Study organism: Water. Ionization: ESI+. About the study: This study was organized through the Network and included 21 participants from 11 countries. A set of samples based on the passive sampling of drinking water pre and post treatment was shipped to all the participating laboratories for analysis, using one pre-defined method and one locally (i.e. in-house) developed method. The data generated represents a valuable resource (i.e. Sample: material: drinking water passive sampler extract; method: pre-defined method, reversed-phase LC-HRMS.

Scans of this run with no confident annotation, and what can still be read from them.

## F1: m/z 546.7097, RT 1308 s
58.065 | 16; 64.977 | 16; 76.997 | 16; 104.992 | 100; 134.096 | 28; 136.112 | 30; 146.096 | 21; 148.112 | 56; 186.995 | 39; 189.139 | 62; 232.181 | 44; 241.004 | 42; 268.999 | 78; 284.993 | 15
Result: Fragments with one fitting formula: 148.112 C10H14N+, 136.112 C9H14N+, 134.096 C9H12N+, 58.065 C3H8N+. No formula scored well. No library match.

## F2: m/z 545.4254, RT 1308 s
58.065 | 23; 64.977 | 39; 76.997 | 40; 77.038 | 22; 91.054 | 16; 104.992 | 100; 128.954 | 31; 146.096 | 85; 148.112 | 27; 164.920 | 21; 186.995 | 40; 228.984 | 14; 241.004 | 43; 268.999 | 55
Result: Fragments with one fitting formula: 148.112 C10H14N+, 91.054 C7H7+, 77.038 C6H5+, 58.065 C3H8N+. Possible markers: 91.054 (benzyl or tropylium). No formula scored well. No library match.

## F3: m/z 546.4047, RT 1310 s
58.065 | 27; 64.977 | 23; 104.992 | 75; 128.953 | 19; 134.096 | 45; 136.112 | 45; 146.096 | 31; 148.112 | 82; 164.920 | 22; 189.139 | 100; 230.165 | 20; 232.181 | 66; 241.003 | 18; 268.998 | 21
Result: Fragments with one fitting formula: 148.112 C10H14N+, 136.112 C9H14N+, 134.096 C9H12N+, 58.065 C3H8N+. No formula scored well. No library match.

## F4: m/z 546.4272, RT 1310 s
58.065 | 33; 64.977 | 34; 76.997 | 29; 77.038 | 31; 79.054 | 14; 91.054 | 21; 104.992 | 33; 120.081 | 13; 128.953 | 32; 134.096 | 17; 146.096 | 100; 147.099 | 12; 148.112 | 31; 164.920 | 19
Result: Fragments with one fitting formula: 148.112 C10H14N+, 134.096 C9H12N+, 120.081 C8H10N+, 91.054 C7H7+, 79.054 C6H7+, 77.038 C6H5+, 58.065 C3H8N+. Possible markers: 91.054 (benzyl or tropylium). No formula scored well. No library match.

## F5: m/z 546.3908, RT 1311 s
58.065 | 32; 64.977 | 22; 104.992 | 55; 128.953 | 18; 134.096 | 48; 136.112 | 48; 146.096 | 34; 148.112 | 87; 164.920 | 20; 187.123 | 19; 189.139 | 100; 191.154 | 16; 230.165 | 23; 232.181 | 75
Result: Fragments with one fitting formula: 148.112 C10H14N+, 136.112 C9H14N+, 134.096 C9H12N+, 58.065 C3H8N+. No formula scored well. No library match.

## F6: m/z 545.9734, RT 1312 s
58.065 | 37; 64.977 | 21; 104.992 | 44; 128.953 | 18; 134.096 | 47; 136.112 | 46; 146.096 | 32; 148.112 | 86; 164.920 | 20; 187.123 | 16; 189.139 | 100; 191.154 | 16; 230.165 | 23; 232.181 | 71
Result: Fragments with one fitting formula: 148.112 C10H14N+, 136.112 C9H14N+, 134.096 C9H12N+, 58.065 C3H8N+. No formula scored well. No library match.

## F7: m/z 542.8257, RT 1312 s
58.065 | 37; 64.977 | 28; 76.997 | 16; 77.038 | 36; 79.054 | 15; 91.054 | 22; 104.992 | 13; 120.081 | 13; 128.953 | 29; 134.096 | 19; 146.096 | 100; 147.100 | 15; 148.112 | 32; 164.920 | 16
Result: Fragments with one fitting formula: 148.112 C10H14N+, 134.096 C9H12N+, 120.081 C8H10N+, 91.054 C7H7+, 79.054 C6H7+, 77.038 C6H5+, 58.065 C3H8N+. Possible markers: 91.054 (benzyl or tropylium). No formula scored well. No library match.

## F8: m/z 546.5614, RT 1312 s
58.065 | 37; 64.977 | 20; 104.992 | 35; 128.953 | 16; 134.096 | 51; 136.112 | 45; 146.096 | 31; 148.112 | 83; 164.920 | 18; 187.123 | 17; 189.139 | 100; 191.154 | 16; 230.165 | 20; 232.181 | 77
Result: Fragments with one fitting formula: 148.112 C10H14N+, 136.112 C9H14N+, 134.096 C9H12N+, 58.065 C3H8N+. No formula scored well. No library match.

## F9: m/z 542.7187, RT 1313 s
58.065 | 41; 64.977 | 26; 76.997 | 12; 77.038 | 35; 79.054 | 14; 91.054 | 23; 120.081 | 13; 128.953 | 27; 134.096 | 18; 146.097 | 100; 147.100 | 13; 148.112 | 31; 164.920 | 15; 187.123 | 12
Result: Fragments with one fitting formula: 148.112 C10H14N+, 120.081 C8H10N+, 91.054 C7H7+, 79.054 C6H7+, 77.038 C6H5+, 58.065 C3H8N+. Possible markers: 91.054 (benzyl or tropylium). No formula scored well. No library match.

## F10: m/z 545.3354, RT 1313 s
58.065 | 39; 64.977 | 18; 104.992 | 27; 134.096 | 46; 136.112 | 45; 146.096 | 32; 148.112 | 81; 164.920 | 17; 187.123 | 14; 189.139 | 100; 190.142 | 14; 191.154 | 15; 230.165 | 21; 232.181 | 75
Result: Fragments with one fitting formula: 148.112 C10H14N+, 136.112 C9H14N+, 134.096 C9H12N+, 58.065 C3H8N+. No formula scored well. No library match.

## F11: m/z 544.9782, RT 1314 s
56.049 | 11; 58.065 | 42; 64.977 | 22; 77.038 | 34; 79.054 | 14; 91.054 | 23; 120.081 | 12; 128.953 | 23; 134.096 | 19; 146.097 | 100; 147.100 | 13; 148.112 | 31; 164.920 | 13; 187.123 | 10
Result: Fragments with one fitting formula: 148.112 C10H14N+, 134.096 C9H12N+, 120.081 C8H10N+, 91.054 C7H7+, 79.054 C6H7+, 77.038 C6H5+, 58.065 C3H8N+. Possible markers: 91.054 (benzyl or tropylium). No formula scored well. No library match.

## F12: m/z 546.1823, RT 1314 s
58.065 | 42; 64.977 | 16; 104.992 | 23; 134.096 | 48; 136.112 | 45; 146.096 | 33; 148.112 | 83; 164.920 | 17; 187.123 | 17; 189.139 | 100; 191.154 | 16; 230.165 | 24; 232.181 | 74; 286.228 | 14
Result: Fragments with one fitting formula: 148.112 C10H14N+, 136.112 C9H14N+, 134.096 C9H12N+, 58.065 C3H8N+. No formula scored well. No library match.

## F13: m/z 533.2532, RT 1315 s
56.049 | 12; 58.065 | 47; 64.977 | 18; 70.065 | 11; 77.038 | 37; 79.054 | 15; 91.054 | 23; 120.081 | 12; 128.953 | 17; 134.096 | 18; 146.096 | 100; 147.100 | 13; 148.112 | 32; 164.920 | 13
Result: Fragments with one fitting formula: 148.112 C10H14N+, 120.081 C8H10N+, 91.054 C7H7+, 79.054 C6H7+, 77.038 C6H5+, 70.065 C4H8N+, 58.065 C3H8N+. Possible markers: 91.054 (benzyl or tropylium). No formula scored well. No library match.

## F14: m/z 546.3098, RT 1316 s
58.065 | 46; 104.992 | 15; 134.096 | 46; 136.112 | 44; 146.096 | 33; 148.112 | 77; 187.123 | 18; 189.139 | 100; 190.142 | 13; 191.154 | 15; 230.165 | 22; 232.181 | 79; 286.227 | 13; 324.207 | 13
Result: Fragments with one fitting formula: 148.112 C10H14N+, 136.112 C9H14N+, 134.096 C9H12N+, 58.065 C3H8N+. No formula scored well. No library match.

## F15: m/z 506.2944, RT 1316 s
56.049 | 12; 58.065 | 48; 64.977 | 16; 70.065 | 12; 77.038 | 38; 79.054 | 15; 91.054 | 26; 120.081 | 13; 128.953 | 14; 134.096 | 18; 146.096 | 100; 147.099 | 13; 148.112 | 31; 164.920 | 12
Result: Fragments with one fitting formula: 148.112 C10H14N+, 120.081 C8H10N+, 91.054 C7H7+, 79.054 C6H7+, 77.038 C6H5+, 70.065 C4H8N+, 58.065 C3H8N+. Possible markers: 91.054 (benzyl or tropylium). No formula scored well. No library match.
